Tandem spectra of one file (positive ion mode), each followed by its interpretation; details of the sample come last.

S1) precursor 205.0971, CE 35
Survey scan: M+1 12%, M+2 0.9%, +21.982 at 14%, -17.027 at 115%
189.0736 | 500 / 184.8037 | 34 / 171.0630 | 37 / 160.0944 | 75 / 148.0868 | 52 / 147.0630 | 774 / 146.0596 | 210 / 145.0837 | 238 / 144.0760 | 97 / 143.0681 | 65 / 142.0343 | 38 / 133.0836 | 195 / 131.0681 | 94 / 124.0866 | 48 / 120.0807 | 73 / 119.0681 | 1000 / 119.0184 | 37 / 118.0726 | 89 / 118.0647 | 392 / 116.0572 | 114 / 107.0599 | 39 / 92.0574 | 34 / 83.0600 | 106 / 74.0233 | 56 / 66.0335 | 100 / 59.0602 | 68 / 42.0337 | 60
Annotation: Composition C11H13N2O2+; not identified further. Some main peaks are unassigned, so the spectrum may be mixed. Retention 391 s.

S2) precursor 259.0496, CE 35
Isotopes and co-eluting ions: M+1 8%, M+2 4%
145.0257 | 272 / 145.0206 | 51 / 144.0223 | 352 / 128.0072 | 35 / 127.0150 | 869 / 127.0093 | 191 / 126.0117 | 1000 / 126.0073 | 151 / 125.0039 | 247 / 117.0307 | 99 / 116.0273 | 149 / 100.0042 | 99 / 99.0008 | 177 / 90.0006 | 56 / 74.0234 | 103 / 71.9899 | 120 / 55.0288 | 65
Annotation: Ion C8H11N4O4S+, likely [M+H]+ of C8H10N4O4S; structure open. This scan alone may not settle the call. (p = 0.89). Retention 392 s.
Peak formulas, by exact mass: m/z 55.0288 C2H3N2+; m/z 71.9899 C2H2NS+; m/z 74.0234 C2H4NO2+; m/z 90.0006 C2H4NOS+; m/z 99.0008 C3H3N2S+; m/z 116.0273 C3H6N3S+; m/z 125.0039 C4H3N3S+•; m/z 126.0117 C4H4N3S+; m/z 144.0223 C4H6N3OS+
Possible structures for C8H10N4O4S [M+H]+ (probability): 16% CON=C(C(=O)NCC(=O)O)c1csc(N)n1 (in silico); 3% Nc1nc(C(C=O)=NOCC(N)C(=O)O)cs1; 81% something else

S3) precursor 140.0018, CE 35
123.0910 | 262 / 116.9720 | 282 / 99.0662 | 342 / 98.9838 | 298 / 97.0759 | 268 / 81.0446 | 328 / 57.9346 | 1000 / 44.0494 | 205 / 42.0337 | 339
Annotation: Small ions: 44.0494 C2H6N+, 42.0337 C2H4N+. Retention 393 s.

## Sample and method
Organism or sample type: Homo sapiens
Mass spectrometer: Thermo Orbitrap Fusion Lumos Tribrid
This injection: time: day 28 after CAR T infusion; material: bone marrow serum; treatment: CD19 CAR T cell therapy; clinical group: leukemia, long-term responder to CD19 CAR T therapy; method: HILIC positive; outcome: Long-term responders
Data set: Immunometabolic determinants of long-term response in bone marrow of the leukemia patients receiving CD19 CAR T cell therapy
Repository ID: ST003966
